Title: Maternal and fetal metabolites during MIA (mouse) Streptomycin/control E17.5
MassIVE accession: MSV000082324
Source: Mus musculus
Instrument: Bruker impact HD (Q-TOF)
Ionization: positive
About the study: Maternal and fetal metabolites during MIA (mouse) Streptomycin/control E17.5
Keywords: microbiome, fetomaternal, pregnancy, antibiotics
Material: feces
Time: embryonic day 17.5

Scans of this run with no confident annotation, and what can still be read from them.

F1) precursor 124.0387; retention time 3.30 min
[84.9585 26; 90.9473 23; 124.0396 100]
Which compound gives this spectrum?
Tentative composition C6H6NO2+. A better scan would help confirm this.

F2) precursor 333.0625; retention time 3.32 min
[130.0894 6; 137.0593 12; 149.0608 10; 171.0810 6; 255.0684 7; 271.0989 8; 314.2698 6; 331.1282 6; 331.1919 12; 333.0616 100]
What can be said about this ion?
Ion formula C12H14N4NaO4S+; adduct and structure open. This ion alone may not settle the call.

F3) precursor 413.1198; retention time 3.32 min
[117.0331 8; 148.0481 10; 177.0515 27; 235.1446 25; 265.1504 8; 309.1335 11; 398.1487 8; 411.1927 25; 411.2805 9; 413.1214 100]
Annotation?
Ion C20H22NaO8+, likely [M+Na]+ of C20H22O8; structure open.

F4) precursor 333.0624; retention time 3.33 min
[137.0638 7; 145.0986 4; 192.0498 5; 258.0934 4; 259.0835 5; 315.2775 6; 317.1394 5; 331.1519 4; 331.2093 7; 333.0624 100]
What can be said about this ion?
Ion formula C12H14N4NaO4S+; adduct and structure open. This ion alone may not settle the call.

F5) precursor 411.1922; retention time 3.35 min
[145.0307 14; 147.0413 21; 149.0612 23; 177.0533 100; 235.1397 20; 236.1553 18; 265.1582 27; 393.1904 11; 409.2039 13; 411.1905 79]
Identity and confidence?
Tentative composition C23H27N2O5+. Estimated probability 0.60.
Possible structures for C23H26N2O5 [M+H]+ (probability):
  COc1cc(C=CC(=O)NCCCCNC(=O)C=Cc2ccc(O)cc2)ccc1O: 0.38
  COc1ccc(C=CC(=O)NCCCCNC(=O)C=Cc2cccc(O)c2)cc1O: 0.03
  not listed: 0.59
Peak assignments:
  177.0533 C10H9O3+
  236.1553 C18H20+•
  265.1582 C19H21O+
  411.1905 C23H27N2O5+ (precursor)

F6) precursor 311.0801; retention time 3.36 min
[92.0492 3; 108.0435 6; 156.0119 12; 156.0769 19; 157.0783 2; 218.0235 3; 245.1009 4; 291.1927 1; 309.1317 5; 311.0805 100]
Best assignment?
Tentatively Sulfadimethoxine, COc1cc(NS(=O)(=O)c2ccc(N)cc2)nc(OC)n1 (C12H14N4O4S, [M+H]+). Class: Benzene and substituted derivatives. A better scan would help confirm this. Estimated probability 0.54.
Possible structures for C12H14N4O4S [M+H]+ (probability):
  Sulfadimethoxine, COc1cc(NS(=O)(=O)c2ccc(N)cc2)nc(OC)n1: 0.54
  Sulfadoxine, COc1ncnc(NS(=O)(=O)c2ccc(N)cc2)c1OC: 0.11
  sulphamoprine, COc1cc(OC)nc(NS(=O)(=O)c2ccc(N)cc2)n1: 0.09
  COc1cc(NS(=O)(=O)c2ccc(N)cc2)nc(CO)n1 (in silico): 0.03
  not listed: 0.23
Peak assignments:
  92.0492 C6H6N+
  108.0435 C6H6NO+
  156.0119 C6H6NO2S+
  156.0769 C6H10N3O2+
  218.0235 C6H8N3O4S+ (C6H7N lost)
  311.0805 C12H15N4O4S+ (precursor)

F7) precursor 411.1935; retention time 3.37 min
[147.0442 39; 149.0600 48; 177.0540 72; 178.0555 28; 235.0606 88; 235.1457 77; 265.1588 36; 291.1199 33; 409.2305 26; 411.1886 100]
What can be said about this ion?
Formula candidates: C20H31N2O5S+ (70% of fragment height).

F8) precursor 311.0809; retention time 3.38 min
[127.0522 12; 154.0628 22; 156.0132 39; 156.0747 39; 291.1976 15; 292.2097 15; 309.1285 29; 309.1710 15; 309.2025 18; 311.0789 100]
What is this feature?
Tentative composition C12H15N4O4S+. Some main peaks are unassigned, so the spectrum may be mixed.

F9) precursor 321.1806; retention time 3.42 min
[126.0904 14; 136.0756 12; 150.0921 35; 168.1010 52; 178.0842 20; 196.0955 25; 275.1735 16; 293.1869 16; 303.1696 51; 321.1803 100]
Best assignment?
Ion C17H25N2O4+, likely [M+H]+ of C17H24N2O4; structure open. Estimated probability 0.87.
Peak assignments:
  126.0904 C7H12NO+
  136.0756 C8H10NO+
  168.1010 C9H14NO2+
  196.0955 C10H14NO3+
  275.1735 C16H23N2O2+ (CH2O2 lost)
  303.1696 C17H23N2O3+ (H2O lost)
  321.1803 C17H25N2O4+ (precursor)

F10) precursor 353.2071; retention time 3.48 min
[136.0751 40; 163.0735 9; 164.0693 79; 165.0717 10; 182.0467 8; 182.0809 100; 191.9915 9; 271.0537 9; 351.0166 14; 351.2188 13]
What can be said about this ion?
Tentative composition C18H29N2O5+. Estimated probability 0.60.
Possible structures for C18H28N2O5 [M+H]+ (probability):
  CC(C)(C)OC(=O)NC(C=CC(=O)OC1CCC1)CC1CCNC1=O: 0.14
  not listed: 0.86
Peak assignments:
  136.0751 C8H10NO+
  164.0693 C9H10NO2+
  182.0809 C9H12NO3+

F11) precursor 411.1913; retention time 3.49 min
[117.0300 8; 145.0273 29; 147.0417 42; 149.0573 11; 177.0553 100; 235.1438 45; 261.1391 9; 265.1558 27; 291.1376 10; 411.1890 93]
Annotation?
Ion C23H27N2O5+, likely [M+H]+ of C23H26N2O5; structure open.

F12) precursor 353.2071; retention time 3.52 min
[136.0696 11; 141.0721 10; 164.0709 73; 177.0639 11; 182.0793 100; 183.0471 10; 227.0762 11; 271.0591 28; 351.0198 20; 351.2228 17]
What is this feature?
Ion formula C18H29N2O5+; adduct and structure open. A better scan would help confirm this. Some main peaks are unassigned, so the spectrum may be mixed.

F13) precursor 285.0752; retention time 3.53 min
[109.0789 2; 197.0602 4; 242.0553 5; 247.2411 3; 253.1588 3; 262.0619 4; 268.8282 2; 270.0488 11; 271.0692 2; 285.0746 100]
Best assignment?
Tentative composition C16H13O5+.

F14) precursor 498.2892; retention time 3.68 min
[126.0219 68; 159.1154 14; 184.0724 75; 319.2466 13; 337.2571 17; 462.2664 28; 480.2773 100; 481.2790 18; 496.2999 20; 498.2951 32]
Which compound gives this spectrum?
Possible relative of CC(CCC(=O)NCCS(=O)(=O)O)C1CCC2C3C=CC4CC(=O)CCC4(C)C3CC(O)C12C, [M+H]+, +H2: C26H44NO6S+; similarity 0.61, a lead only. Neutral losses: H2O to 480.2773, 2 H2O to 462.2664.

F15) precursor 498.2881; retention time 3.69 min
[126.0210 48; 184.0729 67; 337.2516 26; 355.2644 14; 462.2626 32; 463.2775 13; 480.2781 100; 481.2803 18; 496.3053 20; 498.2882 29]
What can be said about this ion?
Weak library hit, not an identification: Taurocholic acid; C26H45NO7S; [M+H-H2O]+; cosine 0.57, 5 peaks. Neutral losses: H2O to 480.2781.

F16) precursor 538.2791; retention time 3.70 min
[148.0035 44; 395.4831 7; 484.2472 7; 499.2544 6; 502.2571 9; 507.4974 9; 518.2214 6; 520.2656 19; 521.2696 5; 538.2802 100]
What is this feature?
Ion C26H45NNaO7S+, likely [M+Na]+ of C26H45NO7S; structure open. Class: Steroids and steroid derivatives. Estimated probability 0.76.
Possible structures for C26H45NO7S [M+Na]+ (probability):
  taurohyocholic acid, CC(CCC(=O)NCCS(=O)(=O)O)C1CCC2C3C(O)C(O)C4CC(O)CCC4(C)C3CCC12C: 0.18
  CC(CCC(=O)NCCS(=O)(=O)O)C1CCC2C3CC(O)C4CC(O)CCC4(C)C3CC(O)C12C: 0.03
  not listed: 0.79

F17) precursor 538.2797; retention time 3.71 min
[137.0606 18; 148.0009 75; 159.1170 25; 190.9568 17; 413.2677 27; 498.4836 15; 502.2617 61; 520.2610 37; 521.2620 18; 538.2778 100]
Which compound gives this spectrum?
Tentatively Taurocholic acid, CC(CCC(=O)NCCS(=O)(=O)O)C1CCC2C3C(O)CC4CC(O)CCC4(C)C3CC(O)C12C or a related isomer (C26H45NO7S, [M+Na]+).

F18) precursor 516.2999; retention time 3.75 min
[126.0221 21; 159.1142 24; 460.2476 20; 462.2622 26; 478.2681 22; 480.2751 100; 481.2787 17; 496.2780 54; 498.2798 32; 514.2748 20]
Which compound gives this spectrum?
Tentative composition C26H46NO7S+. A better scan would help confirm this.

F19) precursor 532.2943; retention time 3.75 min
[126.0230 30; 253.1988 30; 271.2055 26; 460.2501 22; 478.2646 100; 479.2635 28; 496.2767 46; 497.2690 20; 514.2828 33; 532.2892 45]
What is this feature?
Tentative composition C26H46NO8S+.

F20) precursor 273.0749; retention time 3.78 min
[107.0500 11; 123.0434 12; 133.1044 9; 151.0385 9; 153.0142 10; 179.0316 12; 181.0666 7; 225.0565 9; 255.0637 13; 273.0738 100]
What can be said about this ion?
Neutral losses: H2O to 255.0637.

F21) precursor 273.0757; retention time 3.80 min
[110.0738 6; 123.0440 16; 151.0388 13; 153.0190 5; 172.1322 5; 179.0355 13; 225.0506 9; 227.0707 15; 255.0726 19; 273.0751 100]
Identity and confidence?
Ion formula C15H13O5+; adduct and structure open.

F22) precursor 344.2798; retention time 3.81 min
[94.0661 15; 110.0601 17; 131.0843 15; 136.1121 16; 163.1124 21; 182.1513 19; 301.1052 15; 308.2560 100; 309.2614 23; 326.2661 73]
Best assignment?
Ion formula C19H38NO4+; adduct and structure open.

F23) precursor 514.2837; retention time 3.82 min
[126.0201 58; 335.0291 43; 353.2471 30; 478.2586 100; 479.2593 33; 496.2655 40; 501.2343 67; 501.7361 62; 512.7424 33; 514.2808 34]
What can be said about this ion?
Tentative composition C26H44NO7S+. Some main peaks are unassigned, so the spectrum may be mixed.

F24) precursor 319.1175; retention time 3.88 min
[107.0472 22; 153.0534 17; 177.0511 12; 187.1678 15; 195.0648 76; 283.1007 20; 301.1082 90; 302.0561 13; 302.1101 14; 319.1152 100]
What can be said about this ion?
Tentative composition C17H19O6+.

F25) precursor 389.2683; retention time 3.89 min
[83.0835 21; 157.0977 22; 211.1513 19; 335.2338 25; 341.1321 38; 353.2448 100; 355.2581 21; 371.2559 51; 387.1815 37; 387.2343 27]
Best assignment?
Ion C24H37O4+, likely [M+H]+ of C24H36O4; structure open. Some main peaks are unassigned, so the spectrum may be mixed.

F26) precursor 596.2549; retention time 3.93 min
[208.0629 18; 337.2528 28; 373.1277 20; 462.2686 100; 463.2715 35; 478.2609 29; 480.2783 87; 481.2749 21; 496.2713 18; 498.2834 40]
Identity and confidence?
Tentatively 3-Sulfocholyltaurine, CC(CCC(=O)NCCS(=O)(=O)O)C1CCC2C3C(O)CC4CC(OS(=O)(=O)O)CCC4(C)C3CC(O)C12C or a related isomer (C26H45NO10S2, [M+H]+). Class: Steroids and steroid derivatives. Estimated probability 0.51.
Possible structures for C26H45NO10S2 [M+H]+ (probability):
  3-Sulfocholyltaurine, CC(CCC(=O)NCCS(=O)(=O)O)C1CCC2C3C(O)CC4CC(OS(=O)(=O)O)CCC4(C)C3CC(O)C12C: 0.22
  CC(CCC(=O)NCCS(=O)(=O)O)C1CCC2C3C(OS(=O)(=O)O)CC4CC(O)CCC4(C)C3CC(O)C12C: 0.07
  CC(CCC(=O)NCCS(=O)(=O)O)C1CCC2C3C(OS(=O)(=O)O)C(O)C4CC(O)CCC4(C)C3CCC12C: 0.03
  not listed: 0.68
Peak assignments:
  208.0629 C7H14NO4S+
  337.2528 C24H33O+
  478.2609 C22H40NO10+
  496.2713 C26H42NO6S+ (H4O4S lost)

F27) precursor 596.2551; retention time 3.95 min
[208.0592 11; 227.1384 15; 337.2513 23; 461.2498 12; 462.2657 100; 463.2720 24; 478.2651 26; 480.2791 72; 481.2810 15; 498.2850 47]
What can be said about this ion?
Ion C26H46NO10S2+, likely [M+H]+ of C26H45NO10S2; structure open. Class: Steroids and steroid derivatives. Estimated probability 0.81.
Possible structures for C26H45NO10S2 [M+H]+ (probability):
  3-Sulfocholyltaurine, CC(CCC(=O)NCCS(=O)(=O)O)C1CCC2C3C(O)CC4CC(OS(=O)(=O)O)CCC4(C)C3CC(O)C12C: 0.20
  CC(CCC(=O)NCCS(=O)(=O)O)C1CCC2C3C(OS(=O)(=O)O)CC4CC(O)CCC4(C)C3CC(O)C12C: 0.05
  CC(CCC(=O)NCCS(=O)(=O)O)C1CCC2C3C(OS(=O)(=O)O)C(O)C4CC(O)CCC4(C)C3CCC12C: 0.03
  not listed: 0.72
Peak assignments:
  208.0592 C10H10NO4+
  337.2513 C24H33O+

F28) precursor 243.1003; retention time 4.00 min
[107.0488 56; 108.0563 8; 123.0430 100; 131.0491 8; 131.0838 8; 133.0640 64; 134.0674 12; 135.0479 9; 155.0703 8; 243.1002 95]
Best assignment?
Ion C15H15O3+, likely [M+H]+ of C15H14O3; structure open. A better scan would help confirm this. Estimated probability 0.72.
Possible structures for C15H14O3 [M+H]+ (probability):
  Equol, Oc1ccc(C2COc3cc(O)ccc3C2)cc1: 0.29
  3-(3-hydroxyphenyl)-3,4-dihydro-2H-1-benzopyran-7-ol, Oc1cccc(C2COc3cc(O)ccc3C2)c1: 0.11
  2-(2-hydroxyphenyl)-3,4-dihydro-2H-chromen-7-ol, Oc1ccc2c(c1)OC(c1ccccc1O)CC2: 0.03
  not listed: 0.57
Peak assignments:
  107.0488 C7H7O+
  123.0430 C7H7O2+
  131.0491 C9H7O+
  133.0640 C9H9O+
  155.0703 C8H11O3+ (C7H4 lost)
  243.1002 C15H15O3+ (precursor)

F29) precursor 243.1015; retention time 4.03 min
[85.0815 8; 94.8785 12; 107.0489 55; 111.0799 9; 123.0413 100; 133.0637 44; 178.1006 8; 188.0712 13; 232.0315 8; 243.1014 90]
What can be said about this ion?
Ion formula C15H15O3+; adduct and structure open. A better scan would help confirm this.

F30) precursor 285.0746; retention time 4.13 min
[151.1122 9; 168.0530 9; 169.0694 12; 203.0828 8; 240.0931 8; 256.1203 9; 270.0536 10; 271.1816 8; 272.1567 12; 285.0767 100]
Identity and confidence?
Tentative composition C16H13O5+.
